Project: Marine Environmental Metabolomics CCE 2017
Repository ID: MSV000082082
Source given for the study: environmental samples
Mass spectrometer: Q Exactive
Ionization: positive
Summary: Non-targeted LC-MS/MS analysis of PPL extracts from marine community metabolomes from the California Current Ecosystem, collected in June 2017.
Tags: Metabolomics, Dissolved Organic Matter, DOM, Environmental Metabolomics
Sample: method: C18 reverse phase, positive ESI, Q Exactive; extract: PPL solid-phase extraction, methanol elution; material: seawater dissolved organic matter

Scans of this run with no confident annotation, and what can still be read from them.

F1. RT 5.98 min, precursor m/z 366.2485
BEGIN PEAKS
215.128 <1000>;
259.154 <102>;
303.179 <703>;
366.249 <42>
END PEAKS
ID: Tentative formulas, best first: C17H36NO7+ (39% of fragment height).

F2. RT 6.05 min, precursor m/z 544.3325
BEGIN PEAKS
83.086 <65> (C6H11+);
89.060 <124> (C4H9O2+);
111.080 <41> (C7H11O+);
133.086 <75> (C6H13O3+);
183.102 <60> (C10H15O3+);
201.112 <1000> (C10H17O4+);
245.138 <173> (C12H21O5+);
289.164 <137> (C14H25O6+);
333.191 <60>;
509.296 <63> (C24H45O11+ (loss of H2O + NH3))
END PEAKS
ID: Tentatively O=C(CCCCCCC(=O)OCCOCCOCCOCCO)OCCOCCOCCOCCO (C24H46O12, [M+NH4]+). Confidence 0.62.
Candidates for C24H46O12 [M+NH4]+, with the chance of each: O=C(CCCCCCC(=O)OCCOCCOCCOCCO)OCCOCCOCCOCCO: 62%; not listed: 38%

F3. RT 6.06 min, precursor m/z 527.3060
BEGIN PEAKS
83.086 <79> (C6H11+);
89.060 <127> (C4H9O2+ from *CCOCCO);
99.044 <42> (C5H7O2+);
111.081 <49> (C7H11O+);
133.086 <61> (C6H13O3+ from *CCOCCOCCO);
183.102 <81> (C10H15O3+);
201.112 <1000> (C10H17O4+);
245.138 <180> (C12H21O5+);
289.164 <114> (C14H25O6+)
END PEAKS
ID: [M+H]+ of C24H46O12, probably O=C(CCCCCCC(=O)OCCOCCOCCOCCO)OCCOCCOCCOCCO. Confidence 0.74.
Candidates for C24H46O12 [M+H]+, with the chance of each: O=C(CCCCCCC(=O)OCCOCCOCCOCCO)OCCOCCOCCOCCO: 74%; not listed: 26%

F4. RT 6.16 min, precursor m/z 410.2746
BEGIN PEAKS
215.128 <1000> (C11H19O4+);
259.154 <119>;
303.180 <61>;
347.207 <406> (C17H31O7+ (loss of C2H9NO));
365.217 <55> (C17H33O8+ (loss of C2H7N));
410.273 <62> (C19H40NO8+ (precursor))
END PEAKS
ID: C19H40NO8+; most likely C19H36O8 as [M+NH4]+. No structure assigned. Confidence 0.87.

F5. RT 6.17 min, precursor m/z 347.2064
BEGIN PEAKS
79.054 <47> (C6H7+);
89.060 <80> (C4H9O2+);
97.101 <154> (C7H13+);
99.044 <200> (C5H7O2+);
107.086 <70> (C8H11+);
125.096 <158> (C8H13O+);
197.117 <153> (C11H17O3+);
215.128 <1000> (C11H19O4+);
259.154 <304> (C13H23O5+ (loss of C4H8O2));
303.180 <108> (C15H27O6+ (loss of C2H4O));
347.209 <79> (C17H31O7+ (precursor))
END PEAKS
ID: C17H31O7+; most likely C17H30O7 as [M+H]+. No structure assigned. Confidence 0.87.
Candidates, with the chance of each: 1,4,7,10,13-pentaoxacyclodocosane-14,22-dione, O=C1CCCCCCCC(=O)OCCOCCOCCOCCO1 as [M+H]+: 48%; bis[2-(2-hydroxyethoxy)ethyl] nonanedioate, O=C(CCCCCCCC(=O)OCCOCCO)OCCOCCO as [M+H-H2O]+: 10%; not listed: 42%

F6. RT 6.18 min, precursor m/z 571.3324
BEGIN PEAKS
89.060 <147> (C4H9O2+);
111.080 <42> (C7H11O+);
133.086 <77> (C6H13O3+);
183.102 <46> (C10H15O3+);
201.112 <1000> (C10H17O4+);
245.139 <248> (C12H21O5+);
289.165 <94> (C14H25O6+);
340.368 <41>;
569.489 <41>
END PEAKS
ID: C26H51O13+; most likely C26H50O13 as [M+H]+. No structure assigned. Confidence 0.83.

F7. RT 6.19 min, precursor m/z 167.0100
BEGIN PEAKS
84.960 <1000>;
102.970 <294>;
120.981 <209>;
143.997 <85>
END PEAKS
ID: Reads as calcium adduct ion (CaC3H8N2O2Na+). Confidence 0.86.

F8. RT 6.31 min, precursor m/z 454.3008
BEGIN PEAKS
215.128 <1000> (C11H19O4+);
259.154 <145>;
303.180 <102>;
347.207 <44>;
391.233 <260> (C19H35O8+ (loss of C2H9NO));
454.301 <81> (C21H44NO9+ (precursor))
END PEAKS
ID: C21H44NO9+; most likely C21H40O9 as [M+NH4]+. No structure assigned. Confidence 0.76.

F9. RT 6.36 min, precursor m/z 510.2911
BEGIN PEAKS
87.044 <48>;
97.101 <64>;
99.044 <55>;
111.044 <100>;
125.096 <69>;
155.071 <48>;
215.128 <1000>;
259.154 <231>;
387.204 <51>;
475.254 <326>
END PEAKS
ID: Tentative formulas, best first: C23H44NO11+ (88% of fragment height). Top candidate: [M+NH4]+ of C23H40O11. Under C23H44NO11+: main product ions: 475.254 C23H39O10+, 259.154 C13H23O5+, 215.128 C11H19O4+, 155.071 C8H11O3+, 125.096 C8H13O+, 111.044 C6H7O2+, 99.044 C5H7O2+, 97.101 C7H13+, 87.044 C4H7O2+. Mass differences fit H2O + NH3 to 475.254.

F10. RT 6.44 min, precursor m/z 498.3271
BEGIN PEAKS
89.060 <51> (C4H9O2+);
215.128 <1000> (C11H19O4+);
259.154 <161> (C13H23O5+);
303.180 <148>;
347.207 <88>;
435.259 <267> (C21H39O9+ (loss of C2H9NO));
498.327 <140> (C23H48NO10+ (precursor))
END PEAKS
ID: C23H48NO10+; most likely C23H44O10 as [M+NH4]+. No structure assigned. Confidence 0.76.

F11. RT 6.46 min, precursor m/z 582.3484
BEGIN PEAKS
99.044 <74> (C5H7O2+);
111.044 <89> (C6H7O2+);
215.128 <1000> (C11H19O4+);
259.154 <211> (C13H23O5+);
303.180 <259> (C15H27O6+);
519.279 <419> (C25H43O11+ (loss of C2H9NO));
537.288 <98>;
582.349 <143> (C27H52NO12+ (precursor))
END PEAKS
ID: C27H52NO12+; most likely C27H48O12 as [M+NH4]+. No structure assigned. Confidence 0.73.

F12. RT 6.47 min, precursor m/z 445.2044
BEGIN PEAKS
231.084 <195> (C8H16NaO6+);
255.975 <8>;
275.110 <176> (C10H20NaO7+);
275.138 <13>;
275.188 <9>;
387.198 <48>;
427.192 <56>;
445.204 <1000> (C19H34NaO10+ (precursor))
END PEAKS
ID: Tentative composition C19H34NaO10+. Confidence 0.68.

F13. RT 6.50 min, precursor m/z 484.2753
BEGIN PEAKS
125.096 <51> (C8H13O+);
215.128 <1000> (C11H19O4+);
259.154 <110> (C13H23O5+);
303.180 <44> (C15H27O6+);
347.207 <46> (C17H31O7+);
449.238 <132> (C21H37O10+ (loss of H2O + NH3))
END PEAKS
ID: C21H42NO11+; most likely C21H38O11 as [M+NH4]+. No structure assigned. Confidence 0.88.
Candidates for C21H38O11 [M+NH4]+, with the chance of each: O=C(O)CCCCCCCC(=O)OCCOCCOCCOCCOCCOCC(=O)O (in silico): 12%; not listed: 88%

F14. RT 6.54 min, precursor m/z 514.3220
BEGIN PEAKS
89.060 <81> (C4H9O2+);
97.101 <44> (C7H13+);
125.096 <48> (C8H13O+);
133.086 <52> (C6H13O3+);
215.128 <1000> (C11H19O4+);
259.154 <132> (C13H23O5+);
303.180 <103>;
347.207 <45>;
479.285 <69> (C23H43O10+ (loss of H2O + NH3))
END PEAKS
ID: C23H48NO11+; most likely C23H44O11 as [M+NH4]+. No structure assigned. Confidence 0.88.
Candidates for C23H44O11 [M+NH4]+, with the chance of each: O=C(O)CCCCCCCC(=O)OCCOCCOCCOCCOCCOCCOCCO (in silico): 15%; O=C(CCCCCCCC(=O)OCCOCCOCCOCCO)OCCOCCOCCO (in silico): 7%; not listed: 78%

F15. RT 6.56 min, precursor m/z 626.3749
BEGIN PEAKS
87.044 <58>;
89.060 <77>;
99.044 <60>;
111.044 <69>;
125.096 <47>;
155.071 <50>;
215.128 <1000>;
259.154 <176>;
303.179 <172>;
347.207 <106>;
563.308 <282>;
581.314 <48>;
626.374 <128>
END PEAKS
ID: Tentative formulas, best first: C29H56NO13+ (88% of fragment height). Top candidate: [M+NH4]+ of C29H52O13. Under C29H56NO13+: fragments: 563.308 C27H47O12+, 347.207 C17H31O7+, 303.179 C15H27O6+, 259.154 C13H23O5+, 215.128 C11H19O4+, 155.071 C8H11O3+, 125.096 C8H13O+, 111.044 C6H7O2+, 99.044 C5H7O2+, 89.060 C4H9O2+, 87.044 C4H7O2+.

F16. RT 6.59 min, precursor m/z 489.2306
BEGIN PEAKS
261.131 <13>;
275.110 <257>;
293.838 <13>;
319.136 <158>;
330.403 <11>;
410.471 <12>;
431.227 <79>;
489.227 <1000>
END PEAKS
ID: Tentative formulas, best first: C21H38NaO11+ (75% of fragment height); C27H37O6S+ (75% of fragment height). Top candidate: [M+Na]+ of C21H38O11. Under C21H38NaO11+: fragment formulas: 319.136 C12H24NaO8+, 275.110 C10H20NaO7+, 261.131 C10H22NaO6+.

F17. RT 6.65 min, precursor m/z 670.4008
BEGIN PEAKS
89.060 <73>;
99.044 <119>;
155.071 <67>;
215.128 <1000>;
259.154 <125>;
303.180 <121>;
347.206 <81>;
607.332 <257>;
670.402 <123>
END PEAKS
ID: Tentative formulas, best first: C31H60NO14+ (94% of fragment height). Top candidate: [M+NH4]+ of C31H56O14. Under C31H60NO14+: fragment formulas: 607.332 C29H51O13+, 347.206 C17H31O7+, 303.180 C15H27O6+, 259.154 C13H23O5+, 215.128 C11H19O4+, 155.071 C8H11O3+, 99.044 C5H7O2+, 89.060 C4H9O2+.

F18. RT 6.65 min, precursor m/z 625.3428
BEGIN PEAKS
87.044 <58> (C4H7O2+);
89.060 <101> (C4H9O2+);
97.101 <45> (C7H13+);
99.044 <108> (C5H7O2+);
111.044 <82> (C6H7O2+);
125.096 <70> (C8H13O+);
133.086 <43> (C6H13O3+);
155.070 <40> (C8H11O3+);
215.128 <1000> (C11H19O4+);
259.154 <139> (C13H23O5+);
303.180 <96> (C15H27O6+)
END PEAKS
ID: C29H53O14+; most likely C29H52O14 as [M+H]+. No structure assigned. Confidence 0.77.
Candidates for C29H52O14 [M+H]+, with the chance of each: O=C(O)CCCCCCCC(=O)OCCOCCOCCOCCOCCOCCOCCOC(=O)CCCCC(=O)O (in silico): 17%; not listed: 83%

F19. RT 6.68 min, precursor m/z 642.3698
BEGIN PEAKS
87.044 <51> (C4H7O2+);
89.060 <105> (C4H9O2+);
99.044 <110> (C5H7O2+);
111.044 <98> (C6H7O2+);
133.086 <50> (C6H13O3+);
155.071 <49> (C8H11O3+);
215.128 <1000> (C11H19O4+);
259.153 <159>;
303.180 <102> (C15H27O6+);
607.331 <85> (C29H51O13+ (loss of H2O + NH3))
END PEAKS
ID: Tentative composition C29H56NO14+. Confidence 0.51.
